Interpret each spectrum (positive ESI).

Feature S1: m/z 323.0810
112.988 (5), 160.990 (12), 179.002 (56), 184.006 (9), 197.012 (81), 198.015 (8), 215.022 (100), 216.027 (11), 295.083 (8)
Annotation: Reads as metal adduct ion. RT 305 s.

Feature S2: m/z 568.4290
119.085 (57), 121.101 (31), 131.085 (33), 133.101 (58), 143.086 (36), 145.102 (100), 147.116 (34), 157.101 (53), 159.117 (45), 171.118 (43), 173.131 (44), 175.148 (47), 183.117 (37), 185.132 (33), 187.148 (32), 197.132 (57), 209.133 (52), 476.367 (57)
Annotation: Low-mass fragments fit 171.118 C13H15+, 159.117 C12H15+, 157.101 C12H13+, 147.116 C11H15+, 145.102 C11H13+, 143.086 C11H11+, 133.101 C10H13+, 131.085 C10H11+, 121.101 C9H13+, 119.085 C9H11+. Formula candidates: C36H59NO2P+, score 0.09. RT 578 s.

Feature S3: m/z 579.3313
145.004 (6), 152.994 (8, C3H6O5P+), 162.979 (15, C4H4O5P+), 180.989 (40, C4H6O6P+), 199.000 (9, C4H8O7P+), 216.991 (13, C7H6O6P+), 219.004 (9, C7H8O6P+), 235.000 (40, C7H8O7P+), 236.002 (5), 237.053 (11, C8H14O6P+), 244.986 (23, C8H6O7P+), 262.996 (100), 264.000 (10), 281.005 (5, C8H10O9P+), 319.056 (16), 337.067 (5, C12H18O9P+), 375.123 (5), 449.193 (8, C20H34O9P+)
Annotation: Best ion formula, uncertain: C28H52O10P+. RT 522 s.

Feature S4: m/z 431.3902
95.085 (8, C7H11+), 123.117 (8, C9H15+), 133.104 (11), 135.119 (10), 145.103 (8), 147.116 (10, C11H15+), 149.133 (9, C11H17+), 159.117 (16, C12H15+), 161.133 (7, C12H17+), 173.133 (13, C13H17+), 175.148 (9, C13H19+), 187.149 (7, C14H19+), 199.151 (8), 255.212 (10), 395.370 (23), 396.374 (10), 413.379 (100, C29H49O+ loss of H2O), 414.384 (31)
Annotation: Ion C29H51O2+, likely [M+H]+ of C29H50O2; structure open. Likely class: Steroids and steroid derivatives. RT 549 s.
Possible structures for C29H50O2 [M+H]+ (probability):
CCC(CCC(C)C1CCC2C3CC4OC45CC(O)CCC5(C)C3CCC12C)C(C)C, p=0.09
CCC(CCC(C)C1CCC2C3CC=C4CC(O)CCC4(CO)C3CCC12C)C(C)C, p=0.04
something else, p=0.87

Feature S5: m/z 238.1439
91.054 (4, C7H7+), 109.065 (7, C7H9O+), 119.085 (6, C9H11+), 121.089 (4), 136.113 (27, C9H14N+), 137.095 (4), 137.115 (5), 148.076 (25, C9H10NO+ loss of C4H10O2), 149.078 (3), 150.128 (6, C10H16N+ loss of C3H4O3), 162.092 (4), 178.122 (100, C11H16NO+ loss of C2H4O2), 179.125 (7), 238.143 (10, C13H20NO3+ (precursor))
Annotation: Ion C13H20NO3+, likely [M+H]+ of C13H19NO3; structure open. RT 322 s.

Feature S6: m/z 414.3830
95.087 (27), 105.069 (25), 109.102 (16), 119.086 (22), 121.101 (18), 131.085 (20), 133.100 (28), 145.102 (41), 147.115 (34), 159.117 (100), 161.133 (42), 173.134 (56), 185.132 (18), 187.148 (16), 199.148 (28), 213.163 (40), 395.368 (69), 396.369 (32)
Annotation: Best ion formula, uncertain: C29H49O+. The selected precursor is its M+1 isotope peak. RT 584 s.

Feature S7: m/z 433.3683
81.069 (5, C6H9+), 95.086 (4, C7H11+), 109.100 (5), 123.082 (8), 135.080 (9, C9H11O+), 149.060 (5, C9H9O2+), 151.076 (77, C9H11O2+), 152.082 (16), 163.073 (5), 163.111 (5, C11H15O+), 164.084 (31, C10H12O2+•), 165.086 (11), 177.093 (12), 189.095 (13), 191.107 (100, C12H15O2+), 192.110 (15), 205.124 (17), 295.304 (9)
Annotation: Best ion formula, uncertain: C28H49O3+. Likely class: Prenol lipids. RT 586 s.
Possible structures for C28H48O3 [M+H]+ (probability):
13'-Hydroxy-gamma-tocopherol, Cc1c(O)cc2c(c1C)OC(C)(CCCC(C)CCCC(C)CCCC(C)CO)CC2, p=0.10
Cc1c(O)cc2c(c1C)OC(C)(CCCC(C)CCCC(C)CCCC(C)C)C(O)C2 (in silico), p=0.03
Cc1cc(O)c(C)c2c1OC(C)(CCCC(C)CCCC(C)CCCC(C)CO)CC2 (in silico), p=0.03
something else, p=0.84

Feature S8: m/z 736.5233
137.061 (5), 154.085 (19, C8H12NO2+), 172.099 (14), 190.104 (7), 384.389 (5), 395.314 (13, C24H43O4+), 538.451 (18), 539.458 (6), 540.464 (5, C32H62NO5+), 556.458 (100, C32H62NO6+), 557.463 (49), 558.464 (6), 574.471 (13, C32H64NO7+), 575.468 (8, C36H63O5+)
Annotation: Ion C38H74NO12+, likely [M+H]+ of C38H73NO12; structure open. RT 525 s.
Possible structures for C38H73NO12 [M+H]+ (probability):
CCCCCCCCCCCCCCCCCCCCCCC(O)C(=O)NC(COC1OC(CO)C(O)C(O)C1O)C(O)C(O)CCCC(=O)O (in silico), p=0.13
something else, p=0.87

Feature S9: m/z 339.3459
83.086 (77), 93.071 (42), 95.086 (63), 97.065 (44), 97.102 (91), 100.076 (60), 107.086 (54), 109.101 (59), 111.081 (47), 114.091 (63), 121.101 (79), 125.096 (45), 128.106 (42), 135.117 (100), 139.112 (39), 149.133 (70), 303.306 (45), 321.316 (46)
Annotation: Low-mass fragments fit 139.112 C9H15O+, 135.117 C10H15+, 121.101 C9H13+, 111.081 C7H11O+, 109.101 C8H13+, 107.086 C8H11+, 100.076 C5H10NO+, 97.102 C7H13+, 97.065 C6H9O+, 95.086 C7H11+, 93.071 C7H9+, 83.086 C6H11+. RT 581 s.

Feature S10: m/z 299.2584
71.088 (25), 79.056 (20), 81.071 (57, C6H9+), 95.086 (68, C7H11+), 97.102 (14, C7H13+), 105.071 (17, C8H9+), 107.085 (30, C8H11+), 109.101 (43, C8H13+), 119.087 (23), 121.101 (18, C9H13+), 123.117 (60, C9H15+), 133.100 (30, C10H13+), 141.127 (100, C9H17O+), 142.131 (17), 147.116 (20, C11H15+), 169.161 (32), 245.228 (15), 253.250 (15)
Annotation: [M+H]+ of C18H34O3; best candidate, uncertain: 10-Oxooctadecanoic acid, CCCCCCCCC(=O)CCCCCCCCC(=O)O. RT 470 s.
Possible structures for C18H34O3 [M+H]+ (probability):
10-Oxooctadecanoic acid, CCCCCCCCC(=O)CCCCCCCCC(=O)O, p=0.65
something else, p=0.35

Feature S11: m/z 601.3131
177.028 (5, C4H11NaO4P+), 179.067 (14, C8H12NaO3+), 213.029 (3, C7H11NaO4P+), 259.034 (19, C8H13NaO6P+), 315.097 (53), 316.105 (6), 425.165 (4), 427.189 (4), 443.181 (6, C19H33NaO8P+), 471.180 (11), 499.242 (15, C23H41NaO8P+), 500.247 (6), 501.259 (9), 527.241 (24), 528.241 (6), 545.249 (14, C24H43NaO10P+ loss of C4H8), 546.256 (6), 601.312 (100, C28H51NaO10P+ (precursor))
Annotation: Ion C28H51NaO10P+, likely [M+Na]+ of C28H51O10P; structure open. RT 520 s.

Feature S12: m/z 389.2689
107.086 (11, C8H11+), 119.086 (12, C9H11+), 133.101 (14, C10H13+), 145.101 (49, C11H13+), 147.117 (88, C11H15+), 157.101 (12, C12H13+), 159.117 (21, C12H15+), 161.132 (17, C12H17+), 197.132 (14, C15H17+), 199.148 (31, C15H19+), 211.148 (18, C16H19+), 213.163 (30, C16H21+), 307.241 (25, C23H31+ loss of CH6O4), 325.253 (100, C23H33O+ loss of CH2O2 + H2O), 326.257 (23), 335.236 (23, C24H31O+ loss of 3 H2O), 353.247 (41, C24H33O2+ loss of 2 H2O), 371.259 (23, C24H35O3+ loss of H2O)
Annotation: [M+H]+ of C24H36O4; best candidate, uncertain: 3,12-Diketocholanic acid, CC(CCC(=O)O)C1CCC2C3CCC4CC(=O)CCC4(C)C3CC(=O)C12C. Likely class: Steroids and steroid derivatives. RT 372 s.
Possible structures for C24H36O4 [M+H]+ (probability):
3,12-Diketocholanic acid, CC(CCC(=O)O)C1CCC2C3CCC4CC(=O)CCC4(C)C3CC(=O)C12C, p=0.69
7,12-Dioxo-5beta-cholan-24-oic acid, CC(CCC(=O)O)C1CCC2C3C(=O)CC4CCCCC4(C)C3CC(=O)C12C, p=0.03
something else, p=0.28

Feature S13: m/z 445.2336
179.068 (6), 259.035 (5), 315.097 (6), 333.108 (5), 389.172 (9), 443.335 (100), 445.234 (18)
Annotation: Best ion formula, uncertain: C20H39NaO7P+. Much of the strong signal is not assigned to this ion. RT 476 s.

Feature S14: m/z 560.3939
163.109 (3, C9H16NaO+), 190.122 (3, C12H16NO+), 236.129 (7, C13H18NO3+), 237.134 (3), 254.140 (12, C13H20NO4+), 276.120 (3, C13H19NNaO4+), 305.176 (3, C18H25O4+), 336.148 (3), 386.225 (3), 388.248 (15), 448.266 (12, C23H39NNaO6+), 449.271 (6), 499.360 (3, C29H50NNaO4+•), 500.371 (21, C29H51NNaO4+ loss of C2H4O2), 501.372 (8), 557.448 (6), 558.379 (8), 560.394 (100, C31H55NNaO6+ (precursor))
Annotation: Ion C31H55NNaO6+, likely [M+Na]+ of C31H55NO6; structure open. RT 579 s.

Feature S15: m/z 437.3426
95.086 (10, C7H11+), 109.101 (8, C8H13+), 133.101 (9, C10H13+), 135.076 (9), 135.118 (21, C10H15+), 137.134 (12), 147.116 (10, C11H15+), 149.096 (23, C10H13O+), 163.110 (9), 175.149 (9, C13H19+), 177.164 (10, C13H21+), 189.163 (16, C14H21+), 215.179 (11, C16H23+), 233.189 (13, C16H25O+), 235.171 (14), 287.239 (53), 423.364 (17), 437.343 (100, C30H45O2+ (precursor))
Annotation: Ion formula C30H45O2+; adduct and structure open. Likely class: Prenol lipids. A better scan would help confirm this. RT 562 s.
Possible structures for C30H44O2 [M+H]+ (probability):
CC1CCC2(C)CCC3(C)C(=CC(=O)C4C5(C)C=CC(=O)C(C)(C)C5CCC43C)C2C1C (in silico), p=0.09
CC1(C)CCC2(C)CCC3(C)C(=CC(=O)C4C5(C)C=CC(=O)C(C)(C)C5CCC43C)C2C1 (in silico), p=0.07
something else, p=0.84

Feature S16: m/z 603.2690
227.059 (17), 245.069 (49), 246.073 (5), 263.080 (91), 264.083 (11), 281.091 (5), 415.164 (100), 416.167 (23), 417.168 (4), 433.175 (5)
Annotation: Formula candidates: C32H40N2NaO8+, score 0.14. RT 239 s.

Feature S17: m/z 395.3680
81.071 (16), 95.086 (25, C7H11+), 105.070 (29, C8H9+), 109.103 (18), 117.071 (17, C9H9+), 119.086 (20, C9H11+), 131.086 (35, C10H11+), 133.101 (41, C10H13+), 135.117 (15, C10H15+), 145.101 (100, C11H13+), 147.118 (47, C11H15+), 157.101 (23, C12H13+), 159.117 (80, C12H15+), 173.134 (25), 199.148 (21, C15H19+), 213.163 (19, C16H21+), 255.212 (16, C19H27+), 395.369 (75, C29H47+ (precursor))
Annotation: Best ion formula, uncertain: C29H47+. Likely class: Steroids and steroid derivatives. RT 494 s.
Possible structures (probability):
Ikshusterol, CCC(CCC(C)C1CCC2C3C(O)C=C4CC(O)CCC4(C)C3CCC12C)C(C)C as [M+H-2H2O]+, p=0.19
Stigmast-4-ene-3,6-diol, CCC(CCC(C)C1CCC2C3CC(O)C4=CC(O)CCC4(C)C3CCC12C)C(C)C as [M+H-2H2O]+, p=0.04
CCC(CCC(C)C1CCC2C3C=CC4=CC=CCC4(C)C3CCC12C)C(C)C as [M+H]+, p=0.04
something else, p=0.73

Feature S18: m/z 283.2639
69.072 (29), 81.071 (40), 83.086 (51, C6H11+), 88.076 (24), 93.071 (45, C7H9+), 95.086 (46, C7H11+), 97.065 (28, C6H9O+), 97.102 (46, C7H13+), 102.091 (27), 107.086 (64, C8H11+), 109.100 (29, C8H13+), 111.082 (31), 121.102 (42, C9H13+), 123.116 (24, C9H15+), 135.116 (100, C10H15+), 139.111 (35, C9H15O+), 149.133 (58, C11H17+), 153.126 (26)
Annotation: Ion C18H35O2+, likely [M+H]+ of C18H34O2; structure open. RT 538 s.

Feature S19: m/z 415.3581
81.070 (7, C6H9+), 95.087 (5), 119.087 (5), 131.087 (6), 133.100 (6), 145.100 (8, C11H13+), 147.117 (5, C11H15+), 157.101 (5, C12H13+), 159.116 (7, C12H15+), 161.132 (6, C12H17+), 173.133 (6, C13H17+), 175.112 (22, C12H15O+), 253.197 (6), 379.333 (11), 380.338 (5), 397.348 (22, C28H45O+ loss of H2O), 398.351 (8), 415.358 (100, C28H47O2+ (precursor))
Annotation: Ion formula C28H47O2+; adduct and structure open. Likely class: Steroids and steroid derivatives. A better scan would help confirm this. RT 577 s.
Possible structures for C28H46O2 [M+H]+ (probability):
CC(C)=C(C)CCC(C)C1C(O)CC2C3CC=C4CC(O)CCC4(C)C3CCC21C, p=0.11
C=C1C(O)CC(=CC=C2CCCC3(C)C2CCC3C(C)CCCC(C)(C)C)CC1O, p=0.04
CC(C)CCCC(C)C1CCC2C3=CC=C4CC(O)C(C)C(O)C4(C)C3CCC21C, p=0.04
something else, p=0.81

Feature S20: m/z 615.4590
319.224 (100, C18H32NaO3+), 320.229 (18)
Annotation: Best ion formula, uncertain: C36H64NaO6+. A better scan would help confirm this. RT 455 s.

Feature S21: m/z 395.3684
81.071 (17, C6H9+), 95.086 (23, C7H11+), 105.070 (28, C8H9+), 109.102 (19, C8H13+), 119.086 (20, C9H11+), 121.102 (15), 123.116 (16, C9H15+), 131.086 (35, C10H11+), 133.101 (38, C10H13+), 135.118 (16, C10H15+), 145.101 (100, C11H13+), 147.117 (53, C11H15+), 157.101 (22, C12H13+), 159.117 (78, C12H15+), 173.133 (21, C13H17+), 199.150 (21), 213.162 (16), 395.368 (54, C29H47+ (precursor))
Annotation: Best ion formula, uncertain: C29H47+. RT 584 s.
Possible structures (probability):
Ikshusterol, CCC(CCC(C)C1CCC2C3C(O)C=C4CC(O)CCC4(C)C3CCC12C)C(C)C as [M+H-2H2O]+, p=0.19
Stigmast-4-ene-3,6-diol, CCC(CCC(C)C1CCC2C3CC(O)C4=CC(O)CCC4(C)C3CCC12C)C(C)C as [M+H-2H2O]+, p=0.04
CCC(CCC(C)C1CCC2C3C=CC4=CC=CCC4(C)C3CCC12C)C(C)C as [M+H]+, p=0.04
something else, p=0.73

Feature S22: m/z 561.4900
81.071 (10, C6H9+), 95.085 (9, C7H11+), 109.101 (7, C8H13+), 209.153 (7, C13H21O2+), 293.250 (10), 307.266 (8), 308.270 (6), 321.275 (10), 391.359 (6, C26H47O2+), 405.373 (10, C27H49O2+), 419.389 (13, C28H51O2+), 433.406 (7, C29H53O2+), 449.370 (9), 525.465 (7, C36H61O2+ loss of 2 H2O), 543.476 (16, C36H63O3+ loss of H2O), 544.480 (7), 559.383 (9), 561.490 (100, C36H65O4+ (precursor))
Annotation: Best ion formula, uncertain: C36H65O4+. RT 441 s.

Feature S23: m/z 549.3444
160.990 (4), 179.002 (9), 197.012 (10), 215.023 (8), 261.105 (4), 277.076 (3), 295.087 (24, C20H11N2O+), 299.176 (49, C18H23N2O2+), 300.182 (100, C18H24N2O2+•), 301.187 (22), 313.050 (3), 313.097 (24), 331.060 (19), 333.059 (3), 424.257 (15), 425.268 (19, C27H37O4+), 426.269 (5), 549.342 (24, C32H45N4O4+ (precursor))
Annotation: Ion C32H45N4O4+, likely [M+H]+ of C32H44N4O4; structure open. Likely class: Tetrapyrroles and derivatives. A better scan would help confirm this. RT 305 s.

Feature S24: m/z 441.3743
107.086 (3, C8H11+), 109.102 (3, C8H13+), 121.101 (3, C9H13+), 123.116 (3, C9H15+), 133.103 (3), 135.081 (3, C9H11O+), 135.116 (5, C10H15+), 147.116 (3, C11H15+), 149.097 (9, C10H13O+), 175.150 (3), 177.165 (3), 189.164 (5, C14H21+), 233.190 (5, C16H25O+), 235.169 (6, C15H23O2+), 287.237 (13, C20H31O+), 288.240 (3), 423.364 (5, C30H47O+ loss of H2O), 441.374 (100, C30H49O2+ (precursor))
Annotation: Likely 11-oxo-alpha-amyrin, CC1CCC2(C)CCC3(C)C(=CC(=O)C4C5(C)CCC(O)C(C)(C)C5CCC43C)C2C1C (C30H48O2, [M+H]+). Likely class: Prenol lipids. RT 563 s.
Possible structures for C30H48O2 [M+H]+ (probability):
11-oxo-alpha-amyrin, CC1CCC2(C)CCC3(C)C(=CC(=O)C4C5(C)CCC(O)C(C)(C)C5CCC43C)C2C1C, p=0.72
11-oxo-beta-amyrin, CC1(C)CCC2(C)CCC3(C)C(=CC(=O)C4C5(C)CCC(O)C(C)(C)C5CCC43C)C2C1, p=0.16
something else, p=0.12

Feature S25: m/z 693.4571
125.098 (2), 171.100 (1), 189.111 (2, C9H17O4+), 211.094 (4, C9H16NaO4+), 212.101 (1), 227.129 (2, C12H19O4+), 249.111 (1, C14H17O4+), 299.261 (1), 357.280 (4, C24H37O2+), 435.200 (1, C21H32NaO8+), 437.217 (9, C21H34NaO8+), 438.216 (1), 483.368 (3), 505.353 (16), 506.354 (6), 691.440 (4), 691.492 (4), 693.457 (100, C37H66NaO10+ (precursor))
Annotation: Best ion formula, uncertain: C37H66NaO10+. RT 570 s.

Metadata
Sample origin: Homo sapiens
MS platform: maXis
Preparation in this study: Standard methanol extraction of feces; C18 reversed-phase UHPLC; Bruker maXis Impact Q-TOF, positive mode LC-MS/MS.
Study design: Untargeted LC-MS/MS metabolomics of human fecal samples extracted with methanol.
Material: feces
Extract: methanol
Method: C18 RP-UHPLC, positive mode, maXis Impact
Data set: DDW fecal samples
Repository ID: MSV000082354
